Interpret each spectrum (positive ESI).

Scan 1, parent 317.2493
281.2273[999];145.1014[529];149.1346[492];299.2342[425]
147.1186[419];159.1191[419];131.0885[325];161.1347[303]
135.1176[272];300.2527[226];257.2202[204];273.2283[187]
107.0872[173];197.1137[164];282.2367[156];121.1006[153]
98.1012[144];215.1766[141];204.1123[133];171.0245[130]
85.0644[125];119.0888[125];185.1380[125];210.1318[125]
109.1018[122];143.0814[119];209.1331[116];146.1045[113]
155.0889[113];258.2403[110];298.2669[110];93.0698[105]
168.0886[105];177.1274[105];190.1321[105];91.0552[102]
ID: Tentative composition C21H33O2+. Some main peaks are unassigned, so the spectrum may be mixed. tR 278 s.

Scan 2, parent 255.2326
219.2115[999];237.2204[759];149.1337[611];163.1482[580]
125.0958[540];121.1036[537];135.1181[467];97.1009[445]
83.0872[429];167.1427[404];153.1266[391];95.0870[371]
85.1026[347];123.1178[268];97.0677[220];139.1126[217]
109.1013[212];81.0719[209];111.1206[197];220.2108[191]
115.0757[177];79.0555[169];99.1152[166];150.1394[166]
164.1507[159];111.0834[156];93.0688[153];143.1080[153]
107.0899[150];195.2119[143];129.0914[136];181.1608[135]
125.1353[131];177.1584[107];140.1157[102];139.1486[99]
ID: Ion formula C16H31O2+; adduct and structure open. This scan alone may not settle the call. tR 271 s.

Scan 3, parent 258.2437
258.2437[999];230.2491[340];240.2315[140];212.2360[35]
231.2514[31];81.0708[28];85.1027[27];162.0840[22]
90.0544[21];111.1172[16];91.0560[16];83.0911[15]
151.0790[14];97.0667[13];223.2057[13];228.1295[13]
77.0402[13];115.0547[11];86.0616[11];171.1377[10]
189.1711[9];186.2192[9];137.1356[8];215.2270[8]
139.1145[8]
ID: Tentative composition C15H32NO2+. This scan alone may not settle the call. tR 273 s.
Annotated peaks: m/z 81.0708 C6H9+; m/z 90.0544 C3H8NO2+; m/z 111.1172 C8H15+; m/z 230.2491 C14H32NO+; m/z 258.2437 precursor

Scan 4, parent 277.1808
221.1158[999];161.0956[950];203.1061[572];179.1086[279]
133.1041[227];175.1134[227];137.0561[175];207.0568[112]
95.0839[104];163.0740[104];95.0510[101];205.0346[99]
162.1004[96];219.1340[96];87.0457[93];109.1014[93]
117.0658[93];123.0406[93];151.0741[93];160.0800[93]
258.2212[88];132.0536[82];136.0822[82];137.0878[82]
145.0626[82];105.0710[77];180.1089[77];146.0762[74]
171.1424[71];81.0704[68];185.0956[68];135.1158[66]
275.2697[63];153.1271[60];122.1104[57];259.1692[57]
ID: Ion formula C17H25O3+; adduct and structure open. tR 278 s.

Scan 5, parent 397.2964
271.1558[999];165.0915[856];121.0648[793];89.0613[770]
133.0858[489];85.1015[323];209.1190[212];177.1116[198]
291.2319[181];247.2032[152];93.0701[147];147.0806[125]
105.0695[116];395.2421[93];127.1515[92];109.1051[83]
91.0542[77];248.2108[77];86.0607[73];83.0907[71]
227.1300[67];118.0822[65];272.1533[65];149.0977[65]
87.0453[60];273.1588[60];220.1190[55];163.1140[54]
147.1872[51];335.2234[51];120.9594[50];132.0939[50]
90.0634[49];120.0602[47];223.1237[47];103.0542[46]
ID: [M+H]+ of C23H40O5; a weak lead is nonoxynol 4, CCCCCCCCCc1ccc(OCCOCCOCCOCCO)cc1 or something close to it. tR 305 s.
Annotated peaks: m/z 85.1015 C6H13+; m/z 87.0453 C4H7O2+; m/z 91.0542 C7H7+; m/z 93.0701 C7H9+; m/z 103.0542 C8H7+; m/z 105.0695 C8H9+; m/z 121.0648 C8H9O+; m/z 147.0806 C10H11O+; m/z 165.0915 C10H13O2+; m/z 209.1190 C12H17O3+; m/z 271.1558 C14H23O5+; m/z 291.2319 C19H31O2+; m/z 335.2234 C20H31O4+
Structure candidates for C23H40O5 [M+H]+, most likely first: CCCCCCC(C)(C)c1ccc(OCCOCCOCCOCCO)cc1, p=0.25; nonoxynol 4, CCCCCCCCCc1ccc(OCCOCCOCCOCCO)cc1, p=0.19; something else, p=0.56

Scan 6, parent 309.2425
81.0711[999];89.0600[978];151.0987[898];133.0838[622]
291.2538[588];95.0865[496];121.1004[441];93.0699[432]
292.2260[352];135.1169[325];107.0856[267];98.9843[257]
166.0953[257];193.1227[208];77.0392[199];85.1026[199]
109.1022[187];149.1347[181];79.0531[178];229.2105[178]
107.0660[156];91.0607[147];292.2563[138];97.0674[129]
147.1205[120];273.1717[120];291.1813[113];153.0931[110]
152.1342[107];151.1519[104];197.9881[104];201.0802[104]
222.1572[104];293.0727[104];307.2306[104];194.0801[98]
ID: Tentative composition C19H33O3+. Some main peaks are unassigned, so the spectrum may be mixed. tR 270 s.

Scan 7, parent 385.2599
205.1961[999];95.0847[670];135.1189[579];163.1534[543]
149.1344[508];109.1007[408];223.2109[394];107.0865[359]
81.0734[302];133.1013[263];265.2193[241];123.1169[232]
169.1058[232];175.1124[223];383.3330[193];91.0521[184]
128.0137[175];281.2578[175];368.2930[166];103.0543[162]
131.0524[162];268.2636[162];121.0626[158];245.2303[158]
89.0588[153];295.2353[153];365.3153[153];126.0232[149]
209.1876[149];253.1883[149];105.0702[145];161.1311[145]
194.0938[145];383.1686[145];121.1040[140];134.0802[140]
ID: Tentative composition C21H37O6+. Some main peaks are unassigned, so the spectrum may be mixed. tR 281 s.

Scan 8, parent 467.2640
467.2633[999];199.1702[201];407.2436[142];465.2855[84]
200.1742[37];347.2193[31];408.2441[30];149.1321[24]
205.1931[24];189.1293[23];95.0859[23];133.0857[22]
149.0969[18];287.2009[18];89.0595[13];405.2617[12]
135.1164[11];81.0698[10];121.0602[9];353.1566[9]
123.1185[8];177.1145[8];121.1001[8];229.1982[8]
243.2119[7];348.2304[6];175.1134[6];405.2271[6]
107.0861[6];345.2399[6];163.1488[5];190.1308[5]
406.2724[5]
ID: Likely formula C23H40O8 ([M+Na]+, ion C23H40NaO8+). tR 278 s.
Annotated peaks: m/z 81.0698 C6H9+; m/z 89.0595 C4H9O2+; m/z 95.0859 C7H11+; m/z 133.0857 C6H13O3+; m/z 135.1164 C10H15+; m/z 149.0969 C10H13O+; m/z 149.1321 C11H17+; m/z 199.1702 C12H23O2+; m/z 347.2193 C19H32NaO4+; m/z 353.1566 C16H26NaO7+; m/z 405.2617 C22H38NaO5+; m/z 467.2633 precursor

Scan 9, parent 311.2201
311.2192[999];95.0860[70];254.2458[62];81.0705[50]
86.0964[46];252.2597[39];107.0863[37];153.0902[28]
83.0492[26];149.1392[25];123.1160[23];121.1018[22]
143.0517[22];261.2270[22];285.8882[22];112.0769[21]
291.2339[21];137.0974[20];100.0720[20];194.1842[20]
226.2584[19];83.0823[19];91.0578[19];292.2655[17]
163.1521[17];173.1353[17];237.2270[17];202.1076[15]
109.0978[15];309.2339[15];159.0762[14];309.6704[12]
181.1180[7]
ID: Low-mass fragments fit 107.0863 C8H11+, 95.0860 C7H11+, 86.0964 C5H12N+, 81.0705 C6H9+. tR 301 s.

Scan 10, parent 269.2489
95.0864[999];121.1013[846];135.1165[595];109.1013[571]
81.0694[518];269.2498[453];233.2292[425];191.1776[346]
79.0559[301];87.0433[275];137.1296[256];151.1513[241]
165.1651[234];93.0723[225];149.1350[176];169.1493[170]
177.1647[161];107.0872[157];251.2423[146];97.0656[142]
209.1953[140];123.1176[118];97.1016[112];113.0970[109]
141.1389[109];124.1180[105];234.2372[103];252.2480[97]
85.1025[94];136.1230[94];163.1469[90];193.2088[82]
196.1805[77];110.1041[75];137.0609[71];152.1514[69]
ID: Tentative composition C17H33O2+. This scan alone may not settle the call. tR 272 s.
Annotated peaks: m/z 81.0694 C6H9+; m/z 95.0864 C7H11+; m/z 97.0656 C6H9O+; m/z 97.1016 C7H13+; m/z 109.1013 C8H13+; m/z 113.0970 C7H13O+; m/z 121.1013 C9H13+; m/z 123.1176 C9H15+; m/z 135.1165 C10H15+; m/z 165.1651 C12H21+; m/z 269.2498 precursor

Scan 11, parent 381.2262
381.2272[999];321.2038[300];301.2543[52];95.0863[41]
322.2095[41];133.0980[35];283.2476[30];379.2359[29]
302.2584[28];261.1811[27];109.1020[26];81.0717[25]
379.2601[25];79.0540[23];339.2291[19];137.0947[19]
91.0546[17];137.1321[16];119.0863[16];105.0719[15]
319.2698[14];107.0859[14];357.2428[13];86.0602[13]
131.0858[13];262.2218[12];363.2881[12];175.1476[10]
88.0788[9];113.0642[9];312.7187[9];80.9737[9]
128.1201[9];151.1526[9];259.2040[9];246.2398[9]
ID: Tentative composition C19H34NaO6+. This scan alone may not settle the call. tR 277 s.
Annotated peaks: m/z 79.0540 C6H7+; m/z 91.0546 C7H7+; m/z 95.0863 C7H11+; m/z 107.0859 C8H11+; m/z 109.1020 C8H13+; m/z 119.0863 C9H11+; m/z 131.0858 C10H11+; m/z 137.0947 C7H14NaO+; m/z 137.1321 C10H17+; m/z 321.2038 C17H30NaO4+; m/z 381.2272 precursor

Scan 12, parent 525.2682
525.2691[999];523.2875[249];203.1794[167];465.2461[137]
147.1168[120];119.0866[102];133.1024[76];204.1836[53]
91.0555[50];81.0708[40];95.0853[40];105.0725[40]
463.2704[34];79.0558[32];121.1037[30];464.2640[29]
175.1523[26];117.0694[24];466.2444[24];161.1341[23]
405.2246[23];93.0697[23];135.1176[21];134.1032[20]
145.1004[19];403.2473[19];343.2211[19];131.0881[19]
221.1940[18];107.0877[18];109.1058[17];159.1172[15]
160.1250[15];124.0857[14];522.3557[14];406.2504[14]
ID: Likely formula C25H42O10 ([M+Na]+, ion C25H42NaO10+). This ion alone may not settle the call. tR 271 s.
Annotated peaks: m/z 81.0708 C6H9+; m/z 91.0555 C7H7+; m/z 93.0697 C7H9+; m/z 95.0853 C7H11+; m/z 117.0694 C9H9+; m/z 119.0866 C9H11+; m/z 133.1024 C10H13+; m/z 135.1176 C10H15+; m/z 147.1168 C11H15+; m/z 159.1172 C12H15+; m/z 203.1794 C15H23+; m/z 403.2473 C22H36NaO5+; m/z 405.2246 C21H34NaO6+; m/z 463.2704 C24H40NaO7+; m/z 465.2461 C23H38NaO8+; m/z 525.2691 precursor

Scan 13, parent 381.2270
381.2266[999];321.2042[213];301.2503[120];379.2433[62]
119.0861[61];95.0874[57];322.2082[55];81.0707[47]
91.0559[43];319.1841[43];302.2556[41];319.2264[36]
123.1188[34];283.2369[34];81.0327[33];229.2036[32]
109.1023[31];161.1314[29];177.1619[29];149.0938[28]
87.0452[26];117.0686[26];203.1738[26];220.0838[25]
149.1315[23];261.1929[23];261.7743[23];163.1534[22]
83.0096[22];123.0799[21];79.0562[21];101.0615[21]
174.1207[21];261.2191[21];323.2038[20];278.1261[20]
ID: Tentative composition C19H34NaO6+. This scan alone may not settle the call. tR 278 s.

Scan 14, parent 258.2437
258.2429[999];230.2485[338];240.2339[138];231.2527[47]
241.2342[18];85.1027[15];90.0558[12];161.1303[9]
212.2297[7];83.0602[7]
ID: Tentative composition C15H32NO2+. This scan alone may not settle the call. tR 274 s.
Annotated peaks: m/z 230.2485 C14H32NO+; m/z 240.2339 C15H30NO+; m/z 258.2429 precursor

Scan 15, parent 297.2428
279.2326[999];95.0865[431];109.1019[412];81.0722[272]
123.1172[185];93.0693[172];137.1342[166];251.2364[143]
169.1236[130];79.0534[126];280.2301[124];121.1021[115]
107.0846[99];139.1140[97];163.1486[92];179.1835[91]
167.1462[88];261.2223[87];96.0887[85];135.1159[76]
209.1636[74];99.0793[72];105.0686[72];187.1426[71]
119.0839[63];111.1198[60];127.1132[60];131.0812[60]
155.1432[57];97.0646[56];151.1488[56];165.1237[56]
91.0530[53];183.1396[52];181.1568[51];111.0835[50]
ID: Ion formula C18H33O3+; adduct and structure open. This scan alone may not settle the call. tR 303 s.
Annotated peaks: m/z 93.0693 C7H9+; m/z 95.0865 C7H11+; m/z 97.0646 C6H9O+; m/z 109.1019 C8H13+; m/z 121.1021 C9H13+; m/z 123.1172 C9H15+; m/z 151.1488 C11H19+; m/z 155.1432 C10H19O+; m/z 163.1486 C12H19+; m/z 169.1236 C10H17O2+; m/z 261.2223 C18H29O+; m/z 279.2326 C18H31O2+

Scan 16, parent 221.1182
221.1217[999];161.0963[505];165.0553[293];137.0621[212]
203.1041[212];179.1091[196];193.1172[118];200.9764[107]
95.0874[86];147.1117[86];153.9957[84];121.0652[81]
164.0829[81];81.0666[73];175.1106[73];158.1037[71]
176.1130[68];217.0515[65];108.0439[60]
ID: Precursor loses C2H2O to 179.1091, C4H8 to 165.0553, C2H4O2 to 161.0963. Low-mass fragments fit 121.0652 C8H9O+. tR 278 s.

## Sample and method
Species: Homo sapiens
Instrument: maXis
Method: maXis QTOF LC-MS
Project: American Gut Project - Subset of High vs Low Plant Eaters - MZmine Processing for FBMN
